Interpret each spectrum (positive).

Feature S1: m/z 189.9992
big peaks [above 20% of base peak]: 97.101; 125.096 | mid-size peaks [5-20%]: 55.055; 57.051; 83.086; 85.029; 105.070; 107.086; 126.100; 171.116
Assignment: Likely inorganic or metal-containing ion. A better scan would help confirm this. Confidence 0.59. Retention time: 511 s.

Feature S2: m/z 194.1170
big peaks [above 20% of base peak]: 135.044 [C8H7O2+]; 188.925; 194.117 [precursor] | mid-size peaks [5-20%]: 58.066; 67.055 [C5H7+]; 81.070 [C6H9+]; 105.070 [C8H9+]; 119.086 [C9H11+]; 149.059 [C9H9O2+]; 149.096 [C10H13O+]
Assignment: Ion formula probably C11H16NO2+. Confidence 0.59. Retention time: 523 s.

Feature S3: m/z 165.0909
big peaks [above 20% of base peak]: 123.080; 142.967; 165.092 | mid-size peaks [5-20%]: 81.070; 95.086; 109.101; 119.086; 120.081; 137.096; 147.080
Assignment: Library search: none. No formula scored well. Mass differences fit CO to 137.096, CH2O2 to 119.086. Fragments with one fitting formula: 137.096 C9H13O+, 120.081 C8H10N+, 119.086 C9H11+, 109.101 C8H13+, 95.086 C7H11+, 81.070 C6H9+. Retention time: 518 s.

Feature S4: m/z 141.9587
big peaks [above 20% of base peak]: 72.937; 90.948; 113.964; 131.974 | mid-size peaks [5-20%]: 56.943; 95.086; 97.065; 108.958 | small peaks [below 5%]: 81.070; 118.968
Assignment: Likely inorganic or metal-containing ion. Confidence 0.80. Retention time: 516 s.

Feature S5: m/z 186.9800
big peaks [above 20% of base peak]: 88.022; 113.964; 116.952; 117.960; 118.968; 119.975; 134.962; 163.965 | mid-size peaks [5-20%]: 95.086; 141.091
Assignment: Likely inorganic or metal-containing ion. Confidence 0.80. Retention time: 517 s.

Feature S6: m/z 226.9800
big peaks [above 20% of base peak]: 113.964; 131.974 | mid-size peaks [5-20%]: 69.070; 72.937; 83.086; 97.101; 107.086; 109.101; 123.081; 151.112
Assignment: Probably not a sample metabolite as such: iron adduct ion, FeC8H10NOCl+. Confidence 0.67. Retention time: 521 s.

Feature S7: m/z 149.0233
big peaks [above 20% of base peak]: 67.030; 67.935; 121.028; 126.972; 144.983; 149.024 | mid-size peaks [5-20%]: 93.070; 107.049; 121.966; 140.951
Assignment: Ion formula probably C8H5O3+. A better scan would help confirm this. Much of the strong signal is not assigned to this ion. Retention time: 522 s.

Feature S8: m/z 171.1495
big peaks [above 20% of base peak]: 55.055 [C4H7+]; 72.045 [C3H6NO+]; 83.086 [C6H11+]; 89.071 [C3H9N2O+]; 171.150 [precursor] | mid-size peaks [5-20%]: 69.070 [C5H9+]; 97.101 [C7H13+]; 107.086 [C8H11+]; 125.096; 139.038
Assignment: [M+H]+ of C9H18N2O; a weak lead is 3-Cyclohexyl-1,1-dimethylurea, CN(C)C(=O)NC1CCCCC1 or something close to it. A better scan would help confirm this. Confidence 0.51. Retention time: 521 s.
Possible structures for C9H18N2O [M+H]+ (probability): 3-Cyclohexyl-1,1-dimethylurea, CN(C)C(=O)NC1CCCCC1, p=47%; N,N,4,4,6-pentamethyl-5,6-dihydro-1,3-oxazin-2-amine, CC1CC(C)(C)N=C(N(C)C)O1, p=7%; not listed, p=46%

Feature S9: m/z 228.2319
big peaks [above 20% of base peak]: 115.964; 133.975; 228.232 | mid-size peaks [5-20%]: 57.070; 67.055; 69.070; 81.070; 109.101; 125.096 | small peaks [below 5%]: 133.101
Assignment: Ion formula probably C14H30NO+. A better scan would help confirm this. Retention time: 517 s.

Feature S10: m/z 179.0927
big peaks [above 20% of base peak]: 95.061 [C5H7N2+]; 119.049; 137.082 [C6H9N4+]; 147.044; 161.060 | mid-size peaks [5-20%]: 55.018 [C3H3O+]; 91.054; 133.101; 155.975; 179.093 [precursor]
Assignment: C8H11N4O+; most likely C8H10N4O as [M+H]+. No structure assigned. A better scan would help confirm this. Confidence 0.85. Retention time: 517 s.

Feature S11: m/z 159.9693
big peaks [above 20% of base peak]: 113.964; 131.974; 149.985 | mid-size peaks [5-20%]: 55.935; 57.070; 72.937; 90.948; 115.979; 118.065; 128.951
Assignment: Likely inorganic or metal-containing ion. Confidence 0.80. Retention time: 521 s.

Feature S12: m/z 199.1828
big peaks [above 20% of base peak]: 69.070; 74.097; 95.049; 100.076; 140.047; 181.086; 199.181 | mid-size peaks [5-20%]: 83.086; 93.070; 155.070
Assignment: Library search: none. No formula scored well. Fragments with one fitting formula: 83.086 C6H11+, 74.097 C4H12N+, 69.070 C5H9+. Retention time: 518 s.

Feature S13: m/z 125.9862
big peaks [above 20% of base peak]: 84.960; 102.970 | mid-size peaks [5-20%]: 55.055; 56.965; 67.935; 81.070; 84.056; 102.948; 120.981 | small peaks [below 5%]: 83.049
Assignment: Probably not a sample metabolite as such: calcium adduct ion, CaC3H4NO2+. Confidence 0.65. Retention time: 518 s.

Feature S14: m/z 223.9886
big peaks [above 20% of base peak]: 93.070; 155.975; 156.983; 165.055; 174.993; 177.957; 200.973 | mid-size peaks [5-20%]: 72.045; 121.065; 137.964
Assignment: Likely inorganic or metal-containing ion. Confidence 0.80. Retention time: 523 s.

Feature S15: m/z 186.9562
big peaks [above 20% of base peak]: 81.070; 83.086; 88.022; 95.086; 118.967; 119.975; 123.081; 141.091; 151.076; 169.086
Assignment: Likely inorganic or metal-containing ion. A better scan would help confirm this. Confidence 0.78. Retention time: 511 s.

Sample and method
Source: Homo sapiens
Mass spectrometer: Q Exactive
Study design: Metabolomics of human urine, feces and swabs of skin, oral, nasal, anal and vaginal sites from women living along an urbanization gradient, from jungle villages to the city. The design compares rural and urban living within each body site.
Material: vagina
Method: C18 positive ESI, Q Exactive
Clinical group: healthy
Extract: ethanol-water (9:1)
Project: Amerindians UrbanizationGradient
Repository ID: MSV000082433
